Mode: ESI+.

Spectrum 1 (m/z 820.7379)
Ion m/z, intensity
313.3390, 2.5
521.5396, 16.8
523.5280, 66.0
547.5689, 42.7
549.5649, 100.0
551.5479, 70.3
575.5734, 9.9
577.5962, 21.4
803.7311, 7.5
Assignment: Composition C51H98NO6+; not identified further. A better scan would help confirm this. Retention time: 27.6 min.

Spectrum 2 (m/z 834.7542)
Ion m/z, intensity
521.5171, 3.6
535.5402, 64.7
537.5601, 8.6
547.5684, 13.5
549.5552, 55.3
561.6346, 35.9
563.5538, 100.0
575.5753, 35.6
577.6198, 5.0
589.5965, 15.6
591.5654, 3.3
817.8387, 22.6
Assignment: Composition C52H100NO6+; not identified further. A better scan would help confirm this. Retention time: 27.5 min.

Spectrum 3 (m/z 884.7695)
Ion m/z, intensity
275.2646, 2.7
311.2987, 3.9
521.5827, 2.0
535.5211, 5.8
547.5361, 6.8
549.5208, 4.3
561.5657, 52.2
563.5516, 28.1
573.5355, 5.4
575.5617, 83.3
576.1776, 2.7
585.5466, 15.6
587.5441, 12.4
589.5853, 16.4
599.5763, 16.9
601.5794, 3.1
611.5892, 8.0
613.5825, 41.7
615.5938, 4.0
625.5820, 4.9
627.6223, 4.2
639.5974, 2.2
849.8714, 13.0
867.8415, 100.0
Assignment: Ion formula probably C56H102NO6+. Retention time: 27.4 min.

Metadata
Organism: Homo sapiens
Acquired on: LTQ Orbitrap Velos
Study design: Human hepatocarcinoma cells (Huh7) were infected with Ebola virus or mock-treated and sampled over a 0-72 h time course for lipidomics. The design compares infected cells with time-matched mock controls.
Extract: chloroform/methanol lipid phase (MPLEx)
Time: 0 h
Treatment: Ebola virus infection
Method: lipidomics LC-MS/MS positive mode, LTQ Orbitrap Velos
Material: hepatocarcinoma cell line cells
Data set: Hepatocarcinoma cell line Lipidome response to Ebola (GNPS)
